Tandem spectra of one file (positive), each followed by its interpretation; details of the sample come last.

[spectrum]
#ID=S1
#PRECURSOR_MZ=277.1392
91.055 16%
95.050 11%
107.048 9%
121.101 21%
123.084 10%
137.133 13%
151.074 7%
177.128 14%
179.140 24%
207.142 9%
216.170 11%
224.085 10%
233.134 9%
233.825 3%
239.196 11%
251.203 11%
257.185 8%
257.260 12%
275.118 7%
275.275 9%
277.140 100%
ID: Ion formula probably C14H22NaO4+. This scan alone may not settle the call. It comes off at 5.0 min.

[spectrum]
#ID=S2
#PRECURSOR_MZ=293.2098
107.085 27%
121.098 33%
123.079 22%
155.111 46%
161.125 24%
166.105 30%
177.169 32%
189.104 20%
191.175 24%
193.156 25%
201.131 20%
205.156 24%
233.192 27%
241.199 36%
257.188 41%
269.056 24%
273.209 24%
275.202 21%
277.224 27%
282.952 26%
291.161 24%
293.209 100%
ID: Ion formula probably C18H29O3+. Much of the strong signal is not assigned to this ion. It comes off at 5.0 min.

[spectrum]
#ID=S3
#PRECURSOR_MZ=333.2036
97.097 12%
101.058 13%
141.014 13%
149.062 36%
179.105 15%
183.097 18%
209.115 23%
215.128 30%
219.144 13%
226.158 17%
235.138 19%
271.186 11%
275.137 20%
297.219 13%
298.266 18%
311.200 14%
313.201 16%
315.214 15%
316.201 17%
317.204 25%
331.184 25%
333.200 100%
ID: Ion formula probably C18H30NaO4+. Another ion of the same compound would help confirm this. Much of the strong signal is not assigned to this ion. It comes off at 5.0 min.

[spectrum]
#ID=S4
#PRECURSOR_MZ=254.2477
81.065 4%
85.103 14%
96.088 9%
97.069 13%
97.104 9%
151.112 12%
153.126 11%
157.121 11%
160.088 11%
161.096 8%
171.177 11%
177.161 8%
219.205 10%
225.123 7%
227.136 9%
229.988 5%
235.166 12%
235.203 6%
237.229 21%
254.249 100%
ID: Ion formula probably C16H32NO+. This scan alone may not settle the call. It comes off at 5.0 min.

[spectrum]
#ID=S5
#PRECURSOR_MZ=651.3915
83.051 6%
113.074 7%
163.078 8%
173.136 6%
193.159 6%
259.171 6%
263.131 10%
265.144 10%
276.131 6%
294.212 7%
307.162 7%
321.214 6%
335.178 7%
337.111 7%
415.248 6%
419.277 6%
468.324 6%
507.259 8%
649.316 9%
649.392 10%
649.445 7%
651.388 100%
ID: Ion formula C30H60NaO13+; adduct and structure open. Another ion of the same compound would help confirm this. It comes off at 5.0 min.

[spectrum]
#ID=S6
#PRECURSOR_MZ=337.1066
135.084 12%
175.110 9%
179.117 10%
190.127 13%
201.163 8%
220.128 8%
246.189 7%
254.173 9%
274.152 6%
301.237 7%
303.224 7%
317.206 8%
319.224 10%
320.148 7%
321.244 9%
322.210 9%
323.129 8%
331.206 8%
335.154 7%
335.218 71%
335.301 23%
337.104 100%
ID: Ion formula probably C18H18NaO5+. Another ion of the same compound would help confirm this. It comes off at 5.0 min.

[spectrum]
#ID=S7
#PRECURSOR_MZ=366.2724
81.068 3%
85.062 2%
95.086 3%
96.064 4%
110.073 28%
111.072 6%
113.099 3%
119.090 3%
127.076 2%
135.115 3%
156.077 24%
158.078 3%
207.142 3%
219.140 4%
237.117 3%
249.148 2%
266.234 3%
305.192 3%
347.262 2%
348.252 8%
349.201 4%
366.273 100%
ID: Tentatively C14:0 N-Acyl Histidine, CCCCCCCCCCCCCC(=O)NC(Cc1cnc[nH]1)C(=O)O or a related isomer (C20H35N3O3, [M+H]+). Likely class: Carboxylic acids and derivatives. It comes off at 5.1 min.
Possible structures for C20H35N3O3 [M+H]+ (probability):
- His-C14:0, CCCCCCCCCCCCCC(=O)NC(Cc1ncc[nH]1)C(=O)O: 0.15
- C14:0 N-Acyl Histidine, CCCCCCCCCCCCCC(=O)NC(Cc1cnc[nH]1)C(=O)O: 0.13
- something else: 0.72
Fragment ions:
- 81.068 = C6H9+
- 95.086 = C7H11+
- 127.076 = C7H11O2+
- 135.115 = C10H15+
- 156.077 = C6H10N3O2+
- 249.148 = C15H21O3+
- 366.273 = precursor

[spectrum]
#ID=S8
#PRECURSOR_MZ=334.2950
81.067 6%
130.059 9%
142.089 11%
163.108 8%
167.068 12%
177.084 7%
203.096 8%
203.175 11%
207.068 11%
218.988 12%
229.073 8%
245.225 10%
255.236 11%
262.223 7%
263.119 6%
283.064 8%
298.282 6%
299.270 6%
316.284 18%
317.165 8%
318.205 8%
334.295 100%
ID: Ion formula probably C18H40NO4+. This scan alone may not settle the call. It comes off at 5.1 min.

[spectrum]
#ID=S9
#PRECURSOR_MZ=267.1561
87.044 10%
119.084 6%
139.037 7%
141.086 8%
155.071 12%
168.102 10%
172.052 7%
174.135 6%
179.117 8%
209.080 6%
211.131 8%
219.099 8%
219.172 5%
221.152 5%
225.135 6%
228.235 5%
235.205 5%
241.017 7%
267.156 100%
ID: Ion formula probably C15H23O4+. This scan alone may not settle the call. It comes off at 5.1 min.

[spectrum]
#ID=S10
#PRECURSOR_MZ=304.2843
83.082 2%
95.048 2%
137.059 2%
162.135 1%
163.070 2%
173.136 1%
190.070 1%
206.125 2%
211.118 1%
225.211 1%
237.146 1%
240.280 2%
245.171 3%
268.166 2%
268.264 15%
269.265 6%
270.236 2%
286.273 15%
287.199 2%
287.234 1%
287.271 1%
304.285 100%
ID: C17H38NO3+; most likely C17H37NO3 as [M+H]+. No structure assigned. It comes off at 5.1 min.
Fragment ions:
- 95.048 = C6H7O+
- 268.264 = C17H34NO+
- 286.273 = C17H36NO2+
- 304.285 = precursor

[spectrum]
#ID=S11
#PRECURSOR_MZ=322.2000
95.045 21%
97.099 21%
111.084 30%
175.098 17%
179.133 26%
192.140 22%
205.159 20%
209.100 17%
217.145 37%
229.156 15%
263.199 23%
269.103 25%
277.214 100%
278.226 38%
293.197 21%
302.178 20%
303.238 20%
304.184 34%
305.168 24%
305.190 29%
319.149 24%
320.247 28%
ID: Ion formula probably C18H28NO4+. Much of the strong signal is not assigned to this ion. It comes off at 5.1 min.

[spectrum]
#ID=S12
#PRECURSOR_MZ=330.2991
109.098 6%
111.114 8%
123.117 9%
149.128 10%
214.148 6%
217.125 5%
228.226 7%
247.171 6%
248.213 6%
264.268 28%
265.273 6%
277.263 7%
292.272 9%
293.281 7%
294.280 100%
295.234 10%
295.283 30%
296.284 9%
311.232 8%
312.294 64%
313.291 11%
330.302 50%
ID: C19H40NO3+; most likely C19H39NO3 as [M+H]+. No structure assigned. It comes off at 5.1 min.
Fragment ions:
- 123.117 = C9H15+
- 264.268 = C18H34N+
- 294.280 = C19H36NO+
- 330.302 = precursor

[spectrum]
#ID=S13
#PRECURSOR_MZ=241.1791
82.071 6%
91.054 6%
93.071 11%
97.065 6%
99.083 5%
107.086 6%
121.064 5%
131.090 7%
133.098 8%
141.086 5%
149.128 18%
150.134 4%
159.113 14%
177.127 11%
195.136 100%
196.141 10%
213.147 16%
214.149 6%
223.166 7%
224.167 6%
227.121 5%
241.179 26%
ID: C14H25O3+; most likely C14H24O3 as [M+H]+. No structure assigned. This scan alone may not settle the call. It comes off at 5.1 min.
Fragment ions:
- 91.054 = C7H7+
- 93.071 = C7H9+
- 97.065 = C6H9O+
- 107.086 = C8H11+
- 121.064 = C8H9O+
- 177.127 = C12H17O+
- 195.136 = C12H19O2+
- 213.147 = C12H21O3+
- 241.179 = precursor

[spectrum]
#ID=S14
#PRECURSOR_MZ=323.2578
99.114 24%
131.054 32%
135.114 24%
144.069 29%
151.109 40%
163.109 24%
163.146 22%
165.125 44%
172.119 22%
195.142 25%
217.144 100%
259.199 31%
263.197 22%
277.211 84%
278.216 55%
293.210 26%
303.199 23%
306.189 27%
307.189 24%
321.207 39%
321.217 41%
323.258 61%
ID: Ion formula probably C20H35O3+. Much of the strong signal is not assigned to this ion. It comes off at 5.1 min.

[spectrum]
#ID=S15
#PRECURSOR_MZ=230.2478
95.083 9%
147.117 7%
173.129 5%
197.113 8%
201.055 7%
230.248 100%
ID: Ion formula probably C14H32NO+. It comes off at 5.1 min.

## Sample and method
Sample origin: Homo sapiens
MS platform: maXis
Preparation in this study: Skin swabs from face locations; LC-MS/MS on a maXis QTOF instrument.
Treatment: Colgate facial cleanser
Material: facial skin swab
Time: day 1, 24 hours after first use
Data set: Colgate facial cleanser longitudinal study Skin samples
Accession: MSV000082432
